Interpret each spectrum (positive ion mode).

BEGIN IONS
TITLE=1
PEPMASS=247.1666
83.061 6 C4H7N2+
107.059 13
124.086 100 C6H10N3+
125.088 9
148.087 19 C8H10N3+
149.090 5
165.112 6
END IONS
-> Ion formula probably C12H19N6+. It comes off at 13.1 min.

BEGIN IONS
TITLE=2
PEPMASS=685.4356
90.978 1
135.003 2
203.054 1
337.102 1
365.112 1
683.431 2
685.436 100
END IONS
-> Composition C42H63NaO4P+; not identified further. Another ion of the same compound would help confirm this. It comes off at 11.8 min.

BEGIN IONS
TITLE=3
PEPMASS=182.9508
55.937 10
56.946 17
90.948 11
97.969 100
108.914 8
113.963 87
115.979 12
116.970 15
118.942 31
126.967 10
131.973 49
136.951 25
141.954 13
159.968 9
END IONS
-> Likely inorganic or metal-containing ion. It comes off at 13.5 min.

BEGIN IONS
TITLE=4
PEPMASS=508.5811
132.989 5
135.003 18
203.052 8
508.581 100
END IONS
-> Ion formula probably C35H74N+. A better scan would help confirm this. It comes off at 12.5 min.

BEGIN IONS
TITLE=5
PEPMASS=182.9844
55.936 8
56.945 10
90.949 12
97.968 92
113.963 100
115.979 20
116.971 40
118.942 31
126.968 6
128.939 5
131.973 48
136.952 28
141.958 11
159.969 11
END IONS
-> Likely inorganic or metal-containing ion. It comes off at 13.4 min.

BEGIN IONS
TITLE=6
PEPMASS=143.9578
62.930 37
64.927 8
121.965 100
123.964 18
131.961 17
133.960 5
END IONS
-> Likely inorganic or metal-containing ion. It comes off at 13.0 min.

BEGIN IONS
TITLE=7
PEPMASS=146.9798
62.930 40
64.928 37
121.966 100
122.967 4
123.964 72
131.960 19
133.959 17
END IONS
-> Likely inorganic or metal-containing ion. It comes off at 13.1 min.

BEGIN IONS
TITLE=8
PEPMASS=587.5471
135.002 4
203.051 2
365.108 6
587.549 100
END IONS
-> Composition C36H72N2NaO2+; not identified further. Another ion of the same compound would help confirm this. It comes off at 13.0 min.

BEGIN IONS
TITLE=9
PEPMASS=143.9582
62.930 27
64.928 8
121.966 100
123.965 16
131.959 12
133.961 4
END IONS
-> Likely inorganic or metal-containing ion. It comes off at 12.2 min.

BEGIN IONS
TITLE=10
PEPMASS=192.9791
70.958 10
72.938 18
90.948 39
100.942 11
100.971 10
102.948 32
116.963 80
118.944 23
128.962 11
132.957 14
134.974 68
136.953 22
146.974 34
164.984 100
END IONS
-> Likely inorganic or metal-containing ion. It comes off at 13.3 min.

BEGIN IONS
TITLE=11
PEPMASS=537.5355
281.295 15 C18H37N2+
282.279 100 C18H36NO+
283.282 19
299.305 25 C18H39N2O+
300.310 5
END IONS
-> [M+H]+ of C34H68N2O2; a weak lead is N-[2-(hexadecanoylamino)ethyl]hexadecanamide, CCCCCCCCCCCCCCCC(=O)NCCNC(=O)CCCCCCCCCCCCCCC or something close to it. Class: Fatty Acyls. It comes off at 12.0 min.
Possible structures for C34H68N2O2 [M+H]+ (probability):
0.68 N-[2-(hexadecanoylamino)ethyl]hexadecanamide, CCCCCCCCCCCCCCCC(=O)NCCNC(=O)CCCCCCCCCCCCCCC
0.32 not listed

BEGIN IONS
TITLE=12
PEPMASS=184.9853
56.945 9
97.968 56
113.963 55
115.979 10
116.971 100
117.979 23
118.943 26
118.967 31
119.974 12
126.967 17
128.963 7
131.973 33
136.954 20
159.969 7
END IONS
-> Likely inorganic or metal-containing ion. A better scan would help confirm this. It comes off at 13.3 min.

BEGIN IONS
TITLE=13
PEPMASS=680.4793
337.104 19
365.136 44
439.204 20 C26H32O4P+
440.205 9
495.266 88 C30H40O4P+
496.268 32
551.329 93 C34H48O4P+
552.335 41
553.335 9
607.391 100 C38H56O4P+
608.396 39
663.456 68 C42H64O4P+
664.456 36
665.456 9
END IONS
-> Likely Tris(2,4-di-tert-butylphenyl)phosphate, CC(C)(C)c1ccc(OP(=O)(Oc2ccc(C(C)(C)C)cc2C(C)(C)C)Oc2ccc(C(C)(C)C)cc2C(C)(C)C)c(C(C)(C)C)c1 (C42H63O4P, [M+NH4]+). Class: Organic phosphoric acids and derivatives. It comes off at 11.8 min.
Possible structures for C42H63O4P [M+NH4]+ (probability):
0.82 Tris(2,4-di-tert-butylphenyl)phosphate, CC(C)(C)c1ccc(OP(=O)(Oc2ccc(C(C)(C)C)cc2C(C)(C)C)Oc2ccc(C(C)(C)C)cc2C(C)(C)C)c(C(C)(C)C)c1
0.18 not listed

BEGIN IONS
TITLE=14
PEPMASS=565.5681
90.978 9
158.964 13
226.951 11
281.293 21
282.280 98 C18H36NO+
283.285 21
299.307 33 C18H39N2O+
309.325 15 C20H41N2+
310.310 100 C20H40NO+
311.314 28
327.338 28 C20H43N2O+
365.105 38
387.088 9
565.571 10 precursor
END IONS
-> [M+H]+ of C36H72N2O2; probably N-[2-(hexadecanoylamino)ethyl]octadecanamide, CCCCCCCCCCCCCCCCCC(=O)NCCNC(=O)CCCCCCCCCCCCCCC or a near isomer. It comes off at 13.1 min.
Possible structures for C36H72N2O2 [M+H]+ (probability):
0.71 N-[2-(hexadecanoylamino)ethyl]octadecanamide, CCCCCCCCCCCCCCCCCC(=O)NCCNC(=O)CCCCCCCCCCCCCCC
0.29 not listed

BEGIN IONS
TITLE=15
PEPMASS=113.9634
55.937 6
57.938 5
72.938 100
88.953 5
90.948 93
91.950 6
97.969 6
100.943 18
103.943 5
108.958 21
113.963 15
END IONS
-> Likely inorganic or metal-containing ion. It comes off at 13.3 min.

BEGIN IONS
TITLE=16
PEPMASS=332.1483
105.033 24 C7H5O+
149.059 100 C9H9O2+
150.062 12
END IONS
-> [M+NH4]+ of C18H18O5; probably Diethylene glycol dibenzoate, O=C(OCCOCCOC(=O)c1ccccc1)c1ccccc1 or a near isomer. Class: Benzene and substituted derivatives. It comes off at 14.0 min.
Possible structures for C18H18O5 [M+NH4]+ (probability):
0.49 Diethylene glycol dibenzoate, O=C(OCCOCCOC(=O)c1ccccc1)c1ccccc1
0.51 not listed

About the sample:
Source given for the study: food metagenome
MS platform: maXis
Method: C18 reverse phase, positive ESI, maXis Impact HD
Material: beverage
Extract: ethanol-water
Dataset: GFOP - Food - Plate1-26;28
